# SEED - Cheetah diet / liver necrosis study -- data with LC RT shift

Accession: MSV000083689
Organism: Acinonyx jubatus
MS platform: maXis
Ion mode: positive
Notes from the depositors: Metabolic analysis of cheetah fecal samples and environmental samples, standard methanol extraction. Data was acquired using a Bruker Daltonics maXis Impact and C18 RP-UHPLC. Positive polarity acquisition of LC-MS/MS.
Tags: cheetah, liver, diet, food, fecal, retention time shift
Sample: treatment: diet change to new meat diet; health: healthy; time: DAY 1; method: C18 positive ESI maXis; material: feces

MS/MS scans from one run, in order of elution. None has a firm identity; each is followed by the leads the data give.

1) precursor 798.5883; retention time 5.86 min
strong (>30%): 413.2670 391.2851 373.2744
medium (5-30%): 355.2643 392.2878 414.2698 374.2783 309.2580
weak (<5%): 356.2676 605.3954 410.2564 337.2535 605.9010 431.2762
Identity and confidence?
Composition C48H80NO8+; not identified further. Another ion of the same compound would help confirm this.

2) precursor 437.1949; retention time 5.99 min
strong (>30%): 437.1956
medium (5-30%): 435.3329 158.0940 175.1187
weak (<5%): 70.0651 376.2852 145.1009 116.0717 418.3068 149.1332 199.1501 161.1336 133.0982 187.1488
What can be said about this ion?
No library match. No formula scored well. Low-mass fragments fit 145.1009 C11H13+, 70.0651 C4H8N+. Possible markers: 70.0651 (proline immonium).

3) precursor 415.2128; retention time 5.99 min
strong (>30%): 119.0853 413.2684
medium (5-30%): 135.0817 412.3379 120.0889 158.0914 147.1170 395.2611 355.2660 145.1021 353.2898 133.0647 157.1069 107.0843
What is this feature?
Best ion formula, uncertain: C24H31O6+.

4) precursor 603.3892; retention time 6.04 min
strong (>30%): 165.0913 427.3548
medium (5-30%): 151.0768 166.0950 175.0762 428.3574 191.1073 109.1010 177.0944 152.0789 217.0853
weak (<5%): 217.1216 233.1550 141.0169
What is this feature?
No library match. No formula scored well. Low-mass fragments fit 165.0913 C10H13O2+, 109.1010 C8H13+.

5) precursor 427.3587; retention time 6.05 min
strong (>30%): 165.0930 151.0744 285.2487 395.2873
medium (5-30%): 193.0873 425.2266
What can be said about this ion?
Best ion formula, uncertain: C29H47O2+. A better scan would help confirm this. Some main peaks are unassigned, so the spectrum may be mixed.

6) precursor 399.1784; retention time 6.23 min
strong (>30%): 399.1779 [C21H28NaO6+ precursor] 397.3101 159.1173 [C12H15+]
medium (5-30%): 145.1015 [C11H13+] 213.1646 [C16H21+] 135.1173 [C10H15+] 133.1014 [C10H13+] 147.1182 357.2754 175.1477 [C13H19+] 199.1479 [C15H19+] 119.0839 161.1323 [C12H17+] 107.0840
What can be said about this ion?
C21H28NaO6+; most likely C21H28O6 as [M+Na]+. No structure assigned. Another ion of the same compound would help confirm this.

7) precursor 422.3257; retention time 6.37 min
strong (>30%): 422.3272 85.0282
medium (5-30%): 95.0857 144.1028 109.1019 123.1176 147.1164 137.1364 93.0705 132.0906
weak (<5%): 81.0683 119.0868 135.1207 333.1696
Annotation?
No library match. No formula scored well. Low-mass fragments fit 147.1164 C11H15+, 95.0857 C7H11+, 85.0282 C4H5O2+.

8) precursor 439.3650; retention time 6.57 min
strong (>30%): 439.3643 [C24H47N4O3+ precursor] 158.0922 [C6H12N3O2+] 175.1197 [C6H15N4O2+]
medium (5-30%): 116.0703 [C5H10NO2+] 380.3156 [C23H42NO3+] 422.3391 [C24H44N3O3+] 112.0855 381.3203 400.1822 115.0864 [C5H11N2O+] 70.0657 [C4H8N+] 423.3405
weak (<5%): 114.1002 176.1186 [C10H14N3+]
What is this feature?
A weak lead: FA 18:1 amide of arginine, C24H46N4O3, [M+H]+.

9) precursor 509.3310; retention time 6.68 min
strong (>30%): 245.0476 [C10H13O5S+] 165.0912 [C10H13O2+] 205.1219 [C13H17O2+]
medium (5-30%): 285.0788 [C13H17O5S+] 246.0513 337.2729 [C21H37O3+] 166.0948 137.0949 247.0449
weak (<5%): 206.1272 109.1019 286.0844 81.0683 489.2945
Annotation?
C29H49O5S+; most likely C29H48O5S as [M+H]+. No structure assigned.
Candidates for C29H48O5S [M+H]+, with the chance of each: 0.10 Cc1c(C)c2c(c(C)c1OS(=O)(=O)O)CCC(C)(C=CCC(C)CCCC(C)CCCC(C)C)O2 (in silico) | 0.90 something else

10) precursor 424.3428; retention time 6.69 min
strong (>30%): 424.3439 [C25H46NO4+ precursor] 85.0288 [C4H5O2+]
medium (5-30%): 144.1004 109.1022 93.0703 [C7H9+] 123.1159 [C9H15+] 81.0705 [C6H9+]
weak (<5%): 165.0902 [C10H13O2+] 199.1475 [C15H19+] 287.1598 147.1169 [C11H15+] 175.1488 [C13H19+]
Annotation?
Composition C25H46NO4+; not identified further. Class: Fatty Acyls.

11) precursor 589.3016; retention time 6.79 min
strong (>30%): 299.1395 [C17H19N2O3+] 180.1021 [C10H14NO2+]
medium (5-30%): 301.1541 [C17H21N2O3+] 300.1431 303.1694 [C17H23N2O3+] 464.2170 [C26H30N3O5+] 181.1077
weak (<5%): 302.1606 [C14H24NO6+] 297.1273 465.2225 271.1442 124.0761 343.1704
Which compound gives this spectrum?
[M+H]+ of C33H40N4O6; a weak lead is C=CC1=C(C)C(Cc2[nH]c(Cc3[nH]c(C=C4NC(=O)C(C)=C4CC)c(C)c3CCC(=O)O)c(CCC(=O)O)c2C)NC1=O or something close to it. Class: Tetrapyrroles and derivatives.

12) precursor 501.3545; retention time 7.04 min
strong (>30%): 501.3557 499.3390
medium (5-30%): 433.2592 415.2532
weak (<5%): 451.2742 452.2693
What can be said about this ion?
Best ion formula, uncertain: C29H50NaO5+.

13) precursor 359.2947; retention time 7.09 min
strong (>30%): 135.1169 [C10H15+] 149.1320 [C11H17+] 121.1012 [C9H13+] 107.0852 [C8H11+] 95.0855 [C7H11+] 109.1007 [C8H13+] 163.1478 [C12H19+] 147.1167 [C11H15+]
medium (5-30%): 359.2954 [C24H39O2+ precursor] 133.1014 [C10H13+] 93.0698 [C7H9+] 161.1312 195.1394 159.1161 [C12H15+]
Best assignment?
Tentatively Lithocholic acid, CC(CCC(=O)O)C1CCC2C3CCC4CC(O)CCC4(C)C3CCC12C (C24H40O3, [M+H-H2O]+). Class: Steroids and steroid derivatives.
Candidates for C24H40O3 [M+H-H2O]+, with the chance of each: 0.60 Lithocholic acid, CC(CCC(=O)O)C1CCC2C3CCC4CC(O)CCC4(C)C3CCC12C | 0.04 CC(CCC(=O)O)C1CCC2C3CCC4CCCC(O)C4(C)C3CCC12C | 0.03 7alpha-Hydroxy-5beta-cholan-24-oic Acid, CC(CCC(=O)O)C1CCC2C3C(O)CC4CCCCC4(C)C3CCC12C | 0.33 something else

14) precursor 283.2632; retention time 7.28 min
strong (>30%): 121.1008 [C9H13+] 135.1163 [C10H15+] 107.0853 [C8H11+] 149.1322 [C11H17+] 83.0854 [C6H11+] 95.0856 [C7H11+] 93.0703 [C7H9+] 97.1007 [C7H13+] 97.0647 [C6H9O+] 109.1006 [C8H13+] 163.1484 69.0705 [C5H9+] 81.0690 [C6H9+] 79.0543 [C6H7+]
What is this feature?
C18H35O2+; most likely C18H34O2 as [M+H]+. No structure assigned. Class: Fatty Acyls.

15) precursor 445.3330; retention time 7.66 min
strong (>30%): 357.2776 [C24H37O2+]
medium (5-30%): 358.2836 247.1718 215.1803 [C16H23+] 161.1329 [C12H17+] 95.0850 [C7H11+] 221.1535 [C14H21O2+] 321.2549 147.1145 135.1162 [C10H15+] 149.1308 275.1996 [C18H27O2+] 175.1513 121.1015 [C9H13+]
What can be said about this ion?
Tentatively CC(CCC(=O)OCC=CCO)C1CCC2C3CCC4CC(O)CCC4(C)C3CC(O)C12C (C28H46O5, [M+H-H2O]+). Class: Steroids and steroid derivatives.
Candidates for C28H46O5 [M+H-H2O]+, with the chance of each: 0.58 CC(CCC(=O)OCC=CCO)C1CCC2C3CCC4CC(O)CCC4(C)C3CC(O)C12C | 0.16 CC(CCC(=O)OCC=CCO)C1CCC2C3C(O)CC4CC(O)CCC4(C)C3CCC12C | 0.26 something else

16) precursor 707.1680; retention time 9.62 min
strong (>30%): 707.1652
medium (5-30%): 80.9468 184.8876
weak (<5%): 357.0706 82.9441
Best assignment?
Likely siloxane background ion. A better scan would help confirm this.

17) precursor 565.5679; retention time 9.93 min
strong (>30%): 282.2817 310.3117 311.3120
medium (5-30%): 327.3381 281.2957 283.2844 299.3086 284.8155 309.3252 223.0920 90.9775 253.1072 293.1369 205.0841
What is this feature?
Best ion formula, uncertain: C36H73N2O2+. The call may need more than this one scan.

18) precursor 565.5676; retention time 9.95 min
strong (>30%): 282.2796 [C18H36NO+] 310.3114 [C20H40NO+]
medium (5-30%): 327.3351 311.3135 299.3056 [C18H39N2O+] 281.2970 283.2834 309.3265 [C20H41N2+] 563.3627 328.3372 565.5618 [C36H73N2O2+ precursor]
weak (<5%): 351.1814 300.3098 284.8161
What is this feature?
Best ion formula, uncertain: C36H73N2O2+. The call may need more than this one scan.
Candidates for C36H72N2O2 [M+H]+, with the chance of each: 0.11 N-[2-(hexadecanoylamino)ethyl]octadecanamide, CCCCCCCCCCCCCCCCCC(=O)NCCNC(=O)CCCCCCCCCCCCCCC | 0.05 CCCCCCCCCCCCCCCC(=O)NCCN(CC)C(=O)CCCCCCCCCCCCCCC (in silico) | 0.84 something else

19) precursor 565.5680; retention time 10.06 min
strong (>30%): 282.2796 [C18H36NO+] 310.3107 [C20H40NO+]
medium (5-30%): 283.2825 327.3379 [C20H43N2O+] 299.3051 [C18H39N2O+] 309.3272 [C20H41N2+] 311.3142 281.2963 565.5656 [C36H73N2O2+ precursor] 328.3381
weak (<5%): 300.3078 563.3801 295.1539
Best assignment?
Likely N-[2-(hexadecanoylamino)ethyl]octadecanamide, CCCCCCCCCCCCCCCCCC(=O)NCCNC(=O)CCCCCCCCCCCCCCC or a close isomer (C36H72N2O2, [M+H]+). Class: Fatty Acyls.
Candidates for C36H72N2O2 [M+H]+, with the chance of each: 0.73 N-[2-(hexadecanoylamino)ethyl]octadecanamide, CCCCCCCCCCCCCCCCCC(=O)NCCNC(=O)CCCCCCCCCCCCCCC | 0.27 something else

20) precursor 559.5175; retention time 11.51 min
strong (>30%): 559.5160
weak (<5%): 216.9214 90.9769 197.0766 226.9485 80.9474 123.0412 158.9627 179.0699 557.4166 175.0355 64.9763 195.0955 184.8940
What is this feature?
Likely inorganic or metal-containing ion. A better scan would help confirm this.

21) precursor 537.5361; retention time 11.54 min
strong (>30%): 282.2786 [C18H36NO+]
medium (5-30%): 299.3065 [C18H39N2O+] 283.2835 281.2941 300.3104
weak (<5%): 537.5328 [C34H69N2O2+ precursor] 284.2883 535.3218 147.0117 235.1307
What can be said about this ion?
C34H69N2O2+; most likely C34H68N2O2 as [M+H]+. No structure assigned. A better scan would help confirm this.
Candidates for C34H68N2O2 [M+H]+, with the chance of each: 0.32 N-[2-(hexadecanoylamino)ethyl]hexadecanamide, CCCCCCCCCCCCCCCC(=O)NCCNC(=O)CCCCCCCCCCCCCCC | 0.05 2-hexyl-N-[2-(2-hexyldecanoylamino)ethyl]decanamide, CCCCCCCCC(CCCCCC)C(=O)NCCNC(=O)C(CCCCCC)CCCCCCCC | 0.63 something else

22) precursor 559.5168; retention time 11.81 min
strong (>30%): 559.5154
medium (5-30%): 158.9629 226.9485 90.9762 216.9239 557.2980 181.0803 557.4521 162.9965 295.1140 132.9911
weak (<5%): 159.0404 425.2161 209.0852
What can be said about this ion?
Likely inorganic or metal-containing ion.

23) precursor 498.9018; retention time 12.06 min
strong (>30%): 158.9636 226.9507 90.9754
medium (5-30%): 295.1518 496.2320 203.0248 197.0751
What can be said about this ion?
Likely inorganic or metal-containing ion.

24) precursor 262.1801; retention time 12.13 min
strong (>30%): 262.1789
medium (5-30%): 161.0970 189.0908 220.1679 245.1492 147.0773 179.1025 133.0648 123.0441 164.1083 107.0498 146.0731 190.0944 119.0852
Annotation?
Composition C16H24NO2+; not identified further. A better scan would help confirm this.

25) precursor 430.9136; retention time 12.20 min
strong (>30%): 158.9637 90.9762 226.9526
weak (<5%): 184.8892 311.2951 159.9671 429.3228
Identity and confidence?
Reads as salt cluster ion (C6H6O12Na7+).

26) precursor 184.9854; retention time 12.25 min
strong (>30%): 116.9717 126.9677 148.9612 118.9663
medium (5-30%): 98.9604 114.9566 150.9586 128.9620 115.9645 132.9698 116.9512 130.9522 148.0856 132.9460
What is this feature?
Likely inorganic or metal-containing ion.
